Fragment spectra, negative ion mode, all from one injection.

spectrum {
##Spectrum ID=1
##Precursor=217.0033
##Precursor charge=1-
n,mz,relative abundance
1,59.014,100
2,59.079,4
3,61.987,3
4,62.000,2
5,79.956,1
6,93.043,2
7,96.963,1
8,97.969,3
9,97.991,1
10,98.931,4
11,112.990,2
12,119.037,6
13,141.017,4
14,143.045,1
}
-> Fragments with one fitting formula: 59.014 C2H3O2-. Formula candidates: C5H5N4O4S- (score 0.23, explains 40%); C4H11O6P2- (score 0.19, explains 42%). It comes off at 12.8 min. Collision energy 35.

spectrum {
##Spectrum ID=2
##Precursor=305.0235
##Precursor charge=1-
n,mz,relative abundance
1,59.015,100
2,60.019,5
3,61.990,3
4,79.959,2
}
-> Reads as salt cluster ion (C8H12O8Na3-). Confidence 0.97. It comes off at 12.9 min. Collision energy 35.

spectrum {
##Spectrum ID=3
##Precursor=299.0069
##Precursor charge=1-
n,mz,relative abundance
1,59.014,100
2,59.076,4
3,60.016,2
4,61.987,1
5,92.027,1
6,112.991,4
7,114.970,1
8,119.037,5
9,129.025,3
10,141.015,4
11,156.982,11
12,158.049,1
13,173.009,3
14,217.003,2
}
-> Fragments with one fitting formula: 59.014 C2H3O2-. Formula candidates: C10H8N2O7P- (score 0.08, explains 63%). It comes off at 12.9 min. Collision energy 35.

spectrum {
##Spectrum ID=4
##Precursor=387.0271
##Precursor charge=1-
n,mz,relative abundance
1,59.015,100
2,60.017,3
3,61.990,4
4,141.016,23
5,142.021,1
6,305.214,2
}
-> Reads as salt cluster ion (C10H15O10Na4-). Confidence 0.80. It comes off at 13.0 min. Collision energy 35.

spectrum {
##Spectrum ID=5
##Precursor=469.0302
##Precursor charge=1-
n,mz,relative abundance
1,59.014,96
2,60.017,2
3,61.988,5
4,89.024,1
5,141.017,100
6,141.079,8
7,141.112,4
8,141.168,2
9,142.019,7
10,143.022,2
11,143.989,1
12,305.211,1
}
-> Reads as salt cluster ion (C12H18O12Na5-). Confidence 0.92. It comes off at 13.1 min. Collision energy 35.

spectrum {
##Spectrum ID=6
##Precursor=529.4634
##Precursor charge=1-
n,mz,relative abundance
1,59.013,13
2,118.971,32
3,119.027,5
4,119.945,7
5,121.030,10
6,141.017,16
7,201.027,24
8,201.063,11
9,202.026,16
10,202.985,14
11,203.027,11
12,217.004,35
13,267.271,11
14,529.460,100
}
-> Fragments with one fitting formula: 59.013 C2H3O2-. It comes off at 13.1 min. Collision energy 35.

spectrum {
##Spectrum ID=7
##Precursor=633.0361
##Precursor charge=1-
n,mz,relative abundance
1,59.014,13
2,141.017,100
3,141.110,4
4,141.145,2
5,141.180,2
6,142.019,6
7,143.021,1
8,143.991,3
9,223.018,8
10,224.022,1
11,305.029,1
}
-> Reads as salt cluster ion (C16H24O16Na7-). Confidence 0.83. It comes off at 13.2 min. Collision energy 35.

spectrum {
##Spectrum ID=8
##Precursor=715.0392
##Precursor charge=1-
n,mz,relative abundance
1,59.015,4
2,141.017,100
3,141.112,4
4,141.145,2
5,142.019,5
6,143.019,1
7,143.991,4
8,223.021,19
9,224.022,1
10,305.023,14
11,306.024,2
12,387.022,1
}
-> Reads as salt cluster ion (C18H27O18Na8-). Confidence 0.56. It comes off at 13.3 min. Collision energy 35.

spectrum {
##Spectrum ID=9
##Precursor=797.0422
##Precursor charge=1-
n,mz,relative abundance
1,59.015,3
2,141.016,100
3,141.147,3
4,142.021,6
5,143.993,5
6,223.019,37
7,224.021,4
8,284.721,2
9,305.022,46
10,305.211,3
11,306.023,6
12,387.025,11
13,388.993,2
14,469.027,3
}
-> Reads as salt cluster ion (C20H30O20Na9-). Confidence 0.54. It comes off at 13.4 min. Collision energy 35.

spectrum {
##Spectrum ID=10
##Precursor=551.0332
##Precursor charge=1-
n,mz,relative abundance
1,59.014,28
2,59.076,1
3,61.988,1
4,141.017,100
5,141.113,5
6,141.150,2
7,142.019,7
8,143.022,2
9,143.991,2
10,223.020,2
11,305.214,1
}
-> Reads as salt cluster ion (C14H21O14Na6-). Confidence 0.94. It comes off at 13.4 min. Collision energy 35.

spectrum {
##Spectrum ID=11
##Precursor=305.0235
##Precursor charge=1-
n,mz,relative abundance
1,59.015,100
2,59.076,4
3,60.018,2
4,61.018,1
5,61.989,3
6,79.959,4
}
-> Reads as salt cluster ion (C8H12O8Na3-). Confidence 0.97. It comes off at 13.4 min. Collision energy 35.

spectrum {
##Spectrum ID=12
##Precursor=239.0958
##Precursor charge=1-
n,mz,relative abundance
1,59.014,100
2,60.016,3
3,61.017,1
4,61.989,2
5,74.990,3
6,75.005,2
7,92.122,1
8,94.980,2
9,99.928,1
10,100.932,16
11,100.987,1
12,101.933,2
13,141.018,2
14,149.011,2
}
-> Fragments with one fitting formula: 59.014 C2H3O2-. Formula candidates: C9H19O5S- (score 0.27, explains 38%). It comes off at 13.5 min. Collision energy 35.

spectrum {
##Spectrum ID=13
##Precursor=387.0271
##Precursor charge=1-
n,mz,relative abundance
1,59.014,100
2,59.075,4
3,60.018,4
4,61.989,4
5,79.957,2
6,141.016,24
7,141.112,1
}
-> Reads as salt cluster ion (C10H15O10Na4-). Confidence 0.80. It comes off at 13.5 min. Collision energy 35.

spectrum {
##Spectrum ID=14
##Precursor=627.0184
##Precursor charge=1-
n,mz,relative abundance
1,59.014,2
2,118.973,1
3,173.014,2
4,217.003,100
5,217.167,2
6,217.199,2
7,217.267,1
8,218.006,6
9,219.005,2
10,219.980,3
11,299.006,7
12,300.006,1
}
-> No annotation. It comes off at 13.6 min. Collision energy 35.

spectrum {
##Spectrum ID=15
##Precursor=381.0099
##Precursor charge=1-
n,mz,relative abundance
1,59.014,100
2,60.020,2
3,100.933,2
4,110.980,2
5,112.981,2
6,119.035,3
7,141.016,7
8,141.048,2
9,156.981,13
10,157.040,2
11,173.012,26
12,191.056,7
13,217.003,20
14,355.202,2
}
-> Fragments with one fitting formula: 59.014 C2H3O2-. Formula candidates: C10H14N4O6PS2- (score 0.62, explains 83%). The first would be C10H15N4O6PS2 as [M-H]-. It comes off at 13.6 min. Collision energy 35.

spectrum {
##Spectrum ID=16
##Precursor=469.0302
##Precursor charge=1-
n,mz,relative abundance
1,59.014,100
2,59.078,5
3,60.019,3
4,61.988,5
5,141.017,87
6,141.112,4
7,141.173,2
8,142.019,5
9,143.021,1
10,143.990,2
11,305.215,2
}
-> Reads as salt cluster ion (C12H18O12Na5-). Confidence 0.61. It comes off at 13.6 min. Collision energy 35.

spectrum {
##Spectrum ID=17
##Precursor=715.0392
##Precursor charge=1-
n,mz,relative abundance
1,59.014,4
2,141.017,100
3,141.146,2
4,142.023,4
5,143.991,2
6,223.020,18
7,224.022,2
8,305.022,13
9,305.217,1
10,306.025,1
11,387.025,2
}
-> Reads as salt cluster ion (C18H27O18Na8-). Confidence 0.65. It comes off at 13.8 min. Collision energy 35.

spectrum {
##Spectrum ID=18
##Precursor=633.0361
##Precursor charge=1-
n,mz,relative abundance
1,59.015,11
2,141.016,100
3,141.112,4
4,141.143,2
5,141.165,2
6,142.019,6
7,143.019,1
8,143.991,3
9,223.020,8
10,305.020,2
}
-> Reads as salt cluster ion (C16H24O16Na7-). Confidence 0.83. It comes off at 13.8 min. Collision energy 35.

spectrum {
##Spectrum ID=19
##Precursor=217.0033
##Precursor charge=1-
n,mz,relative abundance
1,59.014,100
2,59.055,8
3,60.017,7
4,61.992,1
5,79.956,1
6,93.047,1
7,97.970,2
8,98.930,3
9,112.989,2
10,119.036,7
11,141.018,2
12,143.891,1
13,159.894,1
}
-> Formula candidates: C5H5N4O4S- (score 0.60, explains 52%); C4H11O6P2- (score 0.31, explains 41%). The first would be C5H6N4O4S as [M-H]-. If C5H5N4O4S-: fragment formulas: 119.036 C5H3N4-, 59.014 C2H3O2-. It comes off at 13.9 min. Collision energy 35.

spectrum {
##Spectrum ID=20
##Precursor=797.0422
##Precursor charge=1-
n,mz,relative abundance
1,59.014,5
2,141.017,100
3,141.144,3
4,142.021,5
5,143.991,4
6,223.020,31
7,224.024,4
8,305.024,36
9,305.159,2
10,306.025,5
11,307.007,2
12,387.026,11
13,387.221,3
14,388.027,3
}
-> Reads as salt cluster ion (C20H30O20Na9-). Confidence 0.54. It comes off at 13.9 min. Collision energy 35.

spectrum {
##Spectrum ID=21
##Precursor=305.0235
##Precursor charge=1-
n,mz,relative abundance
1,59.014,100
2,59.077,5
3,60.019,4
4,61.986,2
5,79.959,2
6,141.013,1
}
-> Reads as salt cluster ion (C8H12O8Na3-). Confidence 0.97. It comes off at 14.0 min. Collision energy 35.

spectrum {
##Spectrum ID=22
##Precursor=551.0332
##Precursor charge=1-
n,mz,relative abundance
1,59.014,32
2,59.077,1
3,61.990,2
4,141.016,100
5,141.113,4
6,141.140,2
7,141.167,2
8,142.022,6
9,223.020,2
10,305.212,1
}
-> Reads as salt cluster ion (C14H21O14Na6-). Confidence 0.94. It comes off at 14.0 min. Collision energy 35.

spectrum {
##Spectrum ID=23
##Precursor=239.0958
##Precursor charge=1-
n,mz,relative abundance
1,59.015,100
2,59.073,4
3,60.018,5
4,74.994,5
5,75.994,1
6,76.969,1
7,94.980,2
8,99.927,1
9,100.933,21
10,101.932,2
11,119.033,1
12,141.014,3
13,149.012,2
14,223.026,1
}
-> Fragments with one fitting formula: 59.015 C2H3O2-. Formula candidates: C9H19O5S- (score 0.24, explains 31%). It comes off at 14.0 min. Collision energy 35.

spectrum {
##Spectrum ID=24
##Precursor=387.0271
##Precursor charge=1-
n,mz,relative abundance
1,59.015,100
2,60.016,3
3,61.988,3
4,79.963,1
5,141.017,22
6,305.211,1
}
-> Reads as salt cluster ion (C10H15O10Na4-). Confidence 0.80. It comes off at 14.0 min. Collision energy 35.

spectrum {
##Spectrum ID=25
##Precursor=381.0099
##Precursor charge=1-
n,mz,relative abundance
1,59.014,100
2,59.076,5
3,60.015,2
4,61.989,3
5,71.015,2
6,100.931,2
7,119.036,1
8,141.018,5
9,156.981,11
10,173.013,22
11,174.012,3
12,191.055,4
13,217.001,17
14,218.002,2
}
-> Fragments with one fitting formula: 59.014 C2H3O2-. Formula candidates: C10H14N4O6PS2- (score 0.27, explains 81%). It comes off at 14.2 min. Collision energy 35.

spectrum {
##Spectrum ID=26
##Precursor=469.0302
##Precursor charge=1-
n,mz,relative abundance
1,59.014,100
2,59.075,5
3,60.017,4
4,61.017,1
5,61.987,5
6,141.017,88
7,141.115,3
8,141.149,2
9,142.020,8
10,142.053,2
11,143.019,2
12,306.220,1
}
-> Reads as salt cluster ion (C12H18O12Na5-). Confidence 0.92. It comes off at 14.2 min. Collision energy 35.

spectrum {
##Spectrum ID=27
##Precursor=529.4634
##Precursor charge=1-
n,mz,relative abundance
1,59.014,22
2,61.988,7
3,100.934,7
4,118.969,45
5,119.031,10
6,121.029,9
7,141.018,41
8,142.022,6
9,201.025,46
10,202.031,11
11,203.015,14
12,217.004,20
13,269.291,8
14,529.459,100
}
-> Fragments with one fitting formula: 59.014 C2H3O2-. It comes off at 14.3 min. Collision energy 35.

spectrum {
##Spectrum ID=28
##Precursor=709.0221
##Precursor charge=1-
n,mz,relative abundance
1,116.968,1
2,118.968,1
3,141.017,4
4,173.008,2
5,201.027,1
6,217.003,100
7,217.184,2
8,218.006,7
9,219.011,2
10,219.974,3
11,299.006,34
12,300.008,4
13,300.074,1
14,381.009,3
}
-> No confident match or formula. It comes off at 14.3 min. Collision energy 35.

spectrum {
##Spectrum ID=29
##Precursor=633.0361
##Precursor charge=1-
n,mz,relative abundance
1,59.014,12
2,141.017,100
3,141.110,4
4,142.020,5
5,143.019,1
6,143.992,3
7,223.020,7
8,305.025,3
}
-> Reads as salt cluster ion (C16H24O16Na7-). Confidence 0.83. It comes off at 14.3 min. Collision energy 35.

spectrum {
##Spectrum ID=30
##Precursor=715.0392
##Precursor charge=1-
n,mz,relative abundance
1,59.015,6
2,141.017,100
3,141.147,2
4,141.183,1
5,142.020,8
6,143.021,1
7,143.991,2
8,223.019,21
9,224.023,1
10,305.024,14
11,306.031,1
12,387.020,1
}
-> Reads as salt cluster ion (C18H27O18Na8-). Confidence 0.56. It comes off at 14.4 min. Collision energy 35.

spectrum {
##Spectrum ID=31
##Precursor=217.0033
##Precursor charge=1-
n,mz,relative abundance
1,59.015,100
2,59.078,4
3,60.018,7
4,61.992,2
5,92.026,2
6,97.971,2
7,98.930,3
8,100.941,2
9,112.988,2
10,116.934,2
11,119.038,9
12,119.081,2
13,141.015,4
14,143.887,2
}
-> Fragments with one fitting formula: 59.015 C2H3O2-. Formula candidates: C4H11O6P2- (score 0.25, explains 29%). It comes off at 14.5 min. Collision energy 35.

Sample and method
MS platform: Agilent 6530 QTOF
Study design: Male mice were fed a low-fat diet, a high-fat diet, or a high-fat diet followed by reversal to low-fat diet. Serum metabolomes and lipidomes were profiled to test whether obesity and weight loss cause reversible metabolic changes.
Preparation in this study: Serum extracted with chloroform/methanol/water; aqueous phase for metabolomics, organic phase for lipidomics; reversed-phase C18, Agilent 6530 QTOF, MS-only mode with pooled QC MS/MS.
Run type: pooled QC
Method: lipidomics, negative mode, reversed phase C18, Agilent 6530 QTOF
This injection: chromatography: Reversed phase; Agilent ZORBAX Eclipse Plus C18 (50 x 2.1mm,1.8um); material: Blood (serum)
Project: A multi-omic census reveals obesity-associated microRNA miR-let-7 as novel instigator of adipose mitochondrial dysfunction and of intergenerational metabolic decline.
Repository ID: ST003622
